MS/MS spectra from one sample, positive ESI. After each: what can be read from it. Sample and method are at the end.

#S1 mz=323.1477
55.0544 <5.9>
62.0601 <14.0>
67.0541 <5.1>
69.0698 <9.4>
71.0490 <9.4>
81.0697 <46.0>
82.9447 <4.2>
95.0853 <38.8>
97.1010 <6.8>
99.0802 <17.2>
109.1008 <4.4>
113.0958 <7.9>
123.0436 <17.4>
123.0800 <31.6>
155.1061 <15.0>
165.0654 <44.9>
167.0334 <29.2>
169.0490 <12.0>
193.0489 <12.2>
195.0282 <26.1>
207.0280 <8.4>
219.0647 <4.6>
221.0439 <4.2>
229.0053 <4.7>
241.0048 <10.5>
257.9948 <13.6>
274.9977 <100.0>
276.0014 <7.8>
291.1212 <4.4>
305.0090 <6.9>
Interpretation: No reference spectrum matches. Formula: undetermined. Low-mass fragments fit 169.0490 C8H9O4+, 155.1061 C9H15O2+, 123.0800 C8H11O+, 123.0436 C7H7O2+, 113.0958 C7H13O+, 99.0802 C6H11O+, 97.1010 C7H13+, 95.0853 C7H11+, 81.0697 C6H9+, 71.0490 C4H7O+, 69.0698 C5H9+, 67.0541 C5H7+, 62.0601 C2H8NO+, 55.0544 C4H7+. RT 0.1 min.

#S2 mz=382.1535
55.0544 <2.7> [C4H7+]
57.0700 <3.2> [C4H9+]
67.0542 <4.7> [C5H7+]
69.0697 <5.1> [C5H9+]
71.0854 <3.0>
79.0538 <1.5> [C6H7+]
81.0697 <9.1> [C6H9+]
83.0854 <5.1> [C6H11+]
91.0539 <4.8> [C7H7+]
93.0696 <1.5> [C7H9+]
95.0488 <2.5> [C6H7O+]
95.0853 <7.7> [C7H11+]
97.1009 <3.0>
107.0850 <3.0> [C8H11+]
109.1009 <5.4>
119.0852 <3.0> [C9H11+]
121.1008 <4.8>
123.1164 <3.5>
132.0804 <4.0> [C9H10N+]
133.0839 <3.0>
133.1008 <1.5> [C10H13+]
134.0959 <9.1> [C9H12N+]
135.1165 <3.8>
147.1166 <3.2>
234.0782 <1.5>
249.0656 <8.0> [C15H9N2O2+]
291.1001 <2.3>
305.1067 <2.8> [C22H13N2+ (loss of C2H7NO2)]
307.1224 <4.9> [C22H15N2+ (loss of C2H5NO2)]
323.1170 <25.1> [C22H15N2O+ (loss of C2H5NO)]
324.1201 <9.4>
325.1263 <1.4>
333.1020 <5.2> [C23H13N2O+ (loss of CH7NO)]
351.1113 <26.6> [C23H15N2O2+ (loss of CH5N)]
352.1166 <4.8>
382.1535 <100.0> [C24H20N3O2+ (precursor)]
Interpretation: [M+H]+ of C24H19N3O2; probably Benzomalvin-A, CN1C(=O)c2ccccc2-n2c(nc3ccccc3c2=O)C1Cc1ccccc1 or a near isomer. RT 0.2 min.
Chance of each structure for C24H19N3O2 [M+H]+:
Benzomalvin-A, CN1C(=O)c2ccccc2-n2c(nc3ccccc3c2=O)C1Cc1ccccc1, p=41%
other, p=59%

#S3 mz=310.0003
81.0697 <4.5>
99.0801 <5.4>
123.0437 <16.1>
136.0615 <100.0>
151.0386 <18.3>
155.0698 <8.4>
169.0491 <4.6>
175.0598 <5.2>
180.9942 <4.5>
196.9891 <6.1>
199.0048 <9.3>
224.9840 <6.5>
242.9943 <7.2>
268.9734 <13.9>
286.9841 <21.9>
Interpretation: Likely iron adduct ion: FeC11H12NO6+. RT 0.9 min.

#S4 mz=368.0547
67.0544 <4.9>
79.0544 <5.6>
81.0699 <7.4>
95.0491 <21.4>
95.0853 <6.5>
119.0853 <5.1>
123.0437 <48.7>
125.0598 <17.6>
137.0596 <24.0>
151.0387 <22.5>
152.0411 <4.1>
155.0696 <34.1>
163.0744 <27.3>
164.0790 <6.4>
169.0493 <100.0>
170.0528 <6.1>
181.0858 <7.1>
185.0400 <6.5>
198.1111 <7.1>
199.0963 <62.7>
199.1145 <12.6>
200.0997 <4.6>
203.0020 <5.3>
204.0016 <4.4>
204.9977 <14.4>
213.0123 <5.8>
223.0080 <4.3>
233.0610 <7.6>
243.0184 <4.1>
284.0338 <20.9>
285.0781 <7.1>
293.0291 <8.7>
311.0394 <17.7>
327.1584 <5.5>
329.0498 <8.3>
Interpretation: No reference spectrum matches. Formula: undetermined. Low-mass fragments fit 169.0493 C8H9O4+, 155.0696 C8H11O3+, 137.0596 C8H9O2+, 125.0598 C7H9O2+, 123.0437 C7H7O2+, 119.0853 C9H11+, 95.0853 C7H11+, 95.0491 C6H7O+, 81.0699 C6H9+, 79.0544 C6H7+. RT 0.9 min.

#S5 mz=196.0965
55.0181 <5.7> [C3H3O+]
57.0337 <6.5> [C3H5O+]
57.0700 <6.9> [C4H9+]
71.0490 <12.8> [C4H7O+]
81.0697 <8.7> [C6H9+]
83.0125 <9.7> [C4H3O2+]
83.0489 <11.4> [C5H7O+]
93.0697 <16.0> [C7H9+]
97.0282 <17.4> [C5H5O2+ (loss of C5H9NO)]
97.0646 <7.4> [C6H9O+ (loss of C4H5NO2)]
100.0391 <8.5> [C4H6NO2+ (loss of C6H8O)]
107.0853 <8.4> [C8H11+ (loss of C2H3NO3)]
109.0646 <11.0> [C7H9O+ (loss of C3H5NO2)]
111.0438 <27.0> [C6H7O2+ (loss of C4H7NO)]
111.0802 <21.7> [C7H11O+ (loss of C3H3NO2)]
115.0387 <13.7> [C5H7O3+ (loss of C5H7N)]
117.0694 <6.3> [C9H9+ (loss of CH5NO3)]
121.0645 <19.8> [C8H9O+ (loss of C2H5NO2)]
123.0438 <7.9> [C7H7O2+ (loss of C3H7NO)]
124.0392 <5.7> [C6H6NO2+ (loss of C4H8O)]
125.0231 <59.2> [C6H5O3+ (loss of C4H9N)]
125.0594 <36.0> [C7H9O2+ (loss of C3H5NO)]
125.0958 <7.3> [C8H13O+ (loss of C2HNO2)]
135.0802 <26.5> [C9H11O+ (loss of CH3NO2)]
137.0594 <30.1> [C8H9O2+ (loss of C2H5NO)]
138.0910 <7.4> [C8H12NO+ (loss of C2H2O2)]
139.0387 <49.1> [C7H7O3+ (loss of C3H7N)]
139.0750 <39.0> [C8H11O2+ (loss of C2H3NO)]
141.0542 <7.2> [C7H9O3+ (loss of C3H5N)]
142.0496 <43.9> [C6H8NO3+ (loss of C4H6)]
153.0906 <100.0> [C9H13O2+ (loss of HNCO)]
156.1016 <11.0>
163.0750 <88.6>
171.1012 <8.0>
180.1015 <30.4>
181.0854 <68.8>
Interpretation: Tentative composition C10H14NO3+. RT 1.0 min.

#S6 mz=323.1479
55.0545 <12.5> [C4H7+]
62.0600 <22.3>
67.0543 <12.0> [C5H7+]
69.0697 <11.8> [C5H9+]
71.0490 <22.9> [C4H7O+]
81.0697 <100.0> [C6H9+]
83.0853 <12.0> [C6H11+]
84.9595 <19.3>
95.0853 <90.8> [C7H11+]
97.1010 <19.8> [C7H13+]
99.0803 <31.7> [C6H11O+]
113.0956 <27.6> [C7H13O+]
123.0437 <39.5> [C7H7O2+]
123.0802 <71.0> [C8H11O+]
137.0596 <14.1> [C8H9O2+]
141.0911 <5.6> [C8H13O2+]
155.1063 <34.8> [C9H15O2+]
165.0538 <6.0> [C9H9O3+]
165.0654 <45.5>
167.0335 <69.3> [C8H7O4+]
169.0489 <29.6> [C8H9O4+]
193.0492 <17.3> [C10H9O4+]
195.0284 <64.0> [C9H7O5+]
241.0049 <13.6>
255.0536 <13.6>
257.9955 <14.6>
263.2361 <10.2>
272.0799 <69.5>
273.1107 <5.4> [C16H17O4+ (loss of CH6O2)]
274.9954 <96.5>
282.9783 <5.5>
283.0464 <8.4>
287.0156 <14.7>
290.0902 <21.2>
291.1218 <9.6> [C16H19O5+ (loss of CH4O)]
301.0587 <15.5>
Interpretation: [M+H]+ of C17H22O6; best candidate, uncertain: COC1CCCC(C)OC(=O)Cc2cc(O)cc(O)c2C(=O)C1. RT 1.1 min.
Chance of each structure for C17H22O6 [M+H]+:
COC1CCCC(C)OC(=O)Cc2cc(O)cc(O)c2C(=O)C1, p=55%
COC1CCC(=O)c2c(O)cc(O)cc2CC(=O)OC(C)CC1, p=5%
other, p=40%

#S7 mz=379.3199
55.0545 <6.1> [C4H7+]
57.0701 <4.7> [C4H9+]
59.0605 <7.2>
60.0557 <5.6>
67.0541 <64.5> [C5H7+]
69.0698 <17.4> [C5H9+]
79.0540 <18.3> [C6H7+]
81.0697 <82.8> [C6H9+]
83.0853 <15.0> [C6H11+]
91.0540 <33.8> [C7H7+]
93.0694 <31.4> [C7H9+]
95.0853 <100.0> [C7H11+]
97.1010 <7.5> [C7H13+]
98.9756 <4.2>
105.0694 <4.8> [C8H9+]
107.0852 <17.3> [C8H11+]
109.1010 <86.1> [C8H13+]
111.1174 <5.7> [C8H15+]
121.1008 <24.9> [C9H13+]
123.1163 <46.8> [C9H15+]
125.0595 <4.1> [C7H9O2+]
132.0806 <53.8>
133.1008 <4.4> [C10H13+]
135.1173 <27.6> [C10H15+]
135.1253 <4.0>
137.1326 <7.1> [C10H17+]
147.1165 <5.0> [C11H15+]
149.1322 <22.1> [C11H17+]
163.0748 <4.8> [C10H11O2+]
163.1475 <8.0> [C12H19+]
203.0224 <6.3>
323.1151 <27.9>
343.2270 <4.0>
343.2975 <5.7> [C24H39O+ (loss of 2 H2O)]
361.3090 <14.7> [C24H41O2+ (loss of H2O)]
379.3193 <25.2> [C24H43O3+ (precursor)]
Interpretation: A weak lead: FA 24:3;O, C24H42O3, [M+H]+. RT 1.1 min.

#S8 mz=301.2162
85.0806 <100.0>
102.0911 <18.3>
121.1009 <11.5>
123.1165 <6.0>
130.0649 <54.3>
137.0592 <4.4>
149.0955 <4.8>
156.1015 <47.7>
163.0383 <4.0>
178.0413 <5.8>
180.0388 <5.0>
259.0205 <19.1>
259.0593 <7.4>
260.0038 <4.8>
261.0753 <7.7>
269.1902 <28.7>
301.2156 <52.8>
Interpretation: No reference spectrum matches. Formula: undetermined. Neutral losses: CH4O to 269.1902. Low-mass fragments fit 123.1165 C9H15+, 121.1009 C9H13+. RT 1.9 min.

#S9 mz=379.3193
67.0541 <50.8> [C5H7+]
69.0699 <11.0> [C5H9+]
79.0542 <7.9> [C6H7+]
81.0697 <82.8> [C6H9+]
83.0853 <24.8> [C6H11+]
89.0285 <6.1>
89.9522 <5.5>
91.0540 <14.7> [C7H7+]
93.0697 <13.7> [C7H9+]
95.0853 <92.0> [C7H11+]
107.0853 <12.2> [C8H11+]
109.1010 <100.0> [C8H13+]
116.8873 <5.7>
121.1010 <22.5> [C9H13+]
121.1096 <5.5>
123.1167 <68.4> [C9H15+]
132.0805 <57.1>
132.8922 <5.8>
133.1007 <8.7> [C10H13+]
135.1163 <28.5> [C10H15+]
137.1323 <10.4> [C10H17+]
149.1322 <10.6> [C11H17+]
163.1484 <6.7> [C12H19+]
170.9604 <6.1>
287.0332 <27.1>
299.0341 <34.3>
319.2992 <7.3> [C22H39O+ (loss of C2H4O2)]
323.1169 <26.1>
343.2980 <7.4> [C24H39O+ (loss of 2 H2O)]
361.3088 <33.6> [C24H41O2+ (loss of H2O)]
379.3215 <43.5> [C24H43O3+ (precursor)]
Interpretation: A weak lead: FA 24:3;O, C24H42O3, [M+H]+. RT 2.1 min.

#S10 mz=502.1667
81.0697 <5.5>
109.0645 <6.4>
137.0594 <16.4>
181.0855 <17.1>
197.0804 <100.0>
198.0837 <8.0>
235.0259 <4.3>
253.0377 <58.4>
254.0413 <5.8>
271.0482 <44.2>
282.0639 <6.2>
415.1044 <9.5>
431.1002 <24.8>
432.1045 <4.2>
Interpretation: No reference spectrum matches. Formula: undetermined. Low-mass fragments fit 137.0594 C8H9O2+, 109.0645 C7H9O+, 81.0697 C6H9+. RT 2.7 min.

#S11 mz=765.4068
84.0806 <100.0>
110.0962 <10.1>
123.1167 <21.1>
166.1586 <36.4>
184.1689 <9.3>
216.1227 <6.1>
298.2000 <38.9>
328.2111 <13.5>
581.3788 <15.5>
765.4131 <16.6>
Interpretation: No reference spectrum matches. Formula: undetermined. Low-mass fragments fit 166.1586 C11H20N+, 123.1167 C9H15+, 110.0962 C7H12N+, 84.0806 C5H10N+. RT 3.2 min.

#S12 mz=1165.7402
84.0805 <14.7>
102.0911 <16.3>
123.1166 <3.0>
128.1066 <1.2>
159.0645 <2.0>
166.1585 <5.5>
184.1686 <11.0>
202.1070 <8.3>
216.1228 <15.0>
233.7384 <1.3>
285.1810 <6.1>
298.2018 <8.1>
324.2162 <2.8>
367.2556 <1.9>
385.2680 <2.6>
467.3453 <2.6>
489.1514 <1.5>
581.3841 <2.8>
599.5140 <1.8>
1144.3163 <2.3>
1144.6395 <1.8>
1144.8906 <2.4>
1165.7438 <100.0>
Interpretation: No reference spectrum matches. Formula: undetermined. Low-mass fragments fit 166.1585 C11H20N+, 128.1066 C7H14NO+, 123.1166 C9H15+, 102.0911 C5H12NO+, 84.0805 C5H10N+. RT 3.3 min.

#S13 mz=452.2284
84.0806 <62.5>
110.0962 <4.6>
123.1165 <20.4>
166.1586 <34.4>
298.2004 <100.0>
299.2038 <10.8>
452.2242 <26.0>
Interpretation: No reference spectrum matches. Candidate ion formulas, none certain: C18H39NNaO8S+ (90% of fragment height). If right, neutral C18H39NO8S, [M+Na]+. Assuming C18H39NNaO8S+: main product ions: 298.2004 C16H28NO4+, 166.1586 C11H20N+, 123.1165 C9H15+, 110.0962 C7H12N+, 84.0806 C5H10N+. RT 3.3 min.

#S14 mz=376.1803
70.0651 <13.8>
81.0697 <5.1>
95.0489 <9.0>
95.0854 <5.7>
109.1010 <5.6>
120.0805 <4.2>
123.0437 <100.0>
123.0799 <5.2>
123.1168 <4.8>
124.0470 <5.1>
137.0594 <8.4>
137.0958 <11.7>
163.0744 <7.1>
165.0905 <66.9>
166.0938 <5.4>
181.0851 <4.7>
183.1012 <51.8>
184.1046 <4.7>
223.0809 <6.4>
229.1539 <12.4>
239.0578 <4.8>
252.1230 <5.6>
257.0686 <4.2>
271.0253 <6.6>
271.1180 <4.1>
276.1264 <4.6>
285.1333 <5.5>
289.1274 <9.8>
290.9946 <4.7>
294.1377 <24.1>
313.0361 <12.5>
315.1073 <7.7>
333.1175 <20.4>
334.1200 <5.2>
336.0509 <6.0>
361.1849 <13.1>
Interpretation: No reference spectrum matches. Formula: undetermined. Low-mass fragments fit 137.0958 C9H13O+, 137.0594 C8H9O2+, 123.0799 C8H11O+, 123.0437 C7H7O2+, 109.1010 C8H13+, 95.0854 C7H11+, 95.0489 C6H7O+, 81.0697 C6H9+, 70.0651 C4H8N+. RT 3.4 min.

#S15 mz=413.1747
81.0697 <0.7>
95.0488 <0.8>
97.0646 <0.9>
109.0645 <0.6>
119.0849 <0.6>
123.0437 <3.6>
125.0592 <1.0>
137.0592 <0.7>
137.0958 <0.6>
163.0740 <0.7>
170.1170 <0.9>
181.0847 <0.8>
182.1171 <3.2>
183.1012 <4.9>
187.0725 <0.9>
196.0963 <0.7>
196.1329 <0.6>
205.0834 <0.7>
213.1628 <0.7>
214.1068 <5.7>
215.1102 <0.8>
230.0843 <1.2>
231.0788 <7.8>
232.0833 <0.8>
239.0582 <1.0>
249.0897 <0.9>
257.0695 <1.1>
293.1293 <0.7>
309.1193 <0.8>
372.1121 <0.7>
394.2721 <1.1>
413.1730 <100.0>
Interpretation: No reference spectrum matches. Formula: undetermined. Low-mass fragments fit 170.1170 C9H16NO2+, 137.0958 C9H13O+, 125.0592 C7H9O2+, 123.0437 C7H7O2+, 119.0849 C9H11+, 109.0645 C7H9O+, 97.0646 C6H9O+, 95.0488 C6H7O+, 81.0697 C6H9+. RT 3.6 min.

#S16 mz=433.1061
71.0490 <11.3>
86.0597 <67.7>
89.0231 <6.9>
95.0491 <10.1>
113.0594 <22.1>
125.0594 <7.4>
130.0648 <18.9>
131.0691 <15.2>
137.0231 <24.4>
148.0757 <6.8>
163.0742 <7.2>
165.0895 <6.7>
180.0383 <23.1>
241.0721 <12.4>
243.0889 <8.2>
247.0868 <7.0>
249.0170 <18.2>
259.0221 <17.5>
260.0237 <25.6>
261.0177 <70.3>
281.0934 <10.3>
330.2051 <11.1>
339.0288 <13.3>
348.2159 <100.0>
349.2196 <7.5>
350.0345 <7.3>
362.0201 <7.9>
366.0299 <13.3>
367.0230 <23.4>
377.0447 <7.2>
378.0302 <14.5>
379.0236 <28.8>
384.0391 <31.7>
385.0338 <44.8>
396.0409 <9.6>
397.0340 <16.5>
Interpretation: Tentative composition C20H26KO6S+. This ion alone may not settle the call. RT 3.8 min.

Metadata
Organism or sample type: Alternaria
Mass spectrometer: Q Exactive
Preparation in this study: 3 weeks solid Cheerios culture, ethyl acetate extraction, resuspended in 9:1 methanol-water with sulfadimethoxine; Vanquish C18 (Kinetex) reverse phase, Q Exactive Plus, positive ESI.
Extract: ethyl acetate
Material: fungal culture extract
Time: 3 weeks
Method: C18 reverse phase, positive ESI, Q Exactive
Title: Chemical and Genetic Fungal Diversity
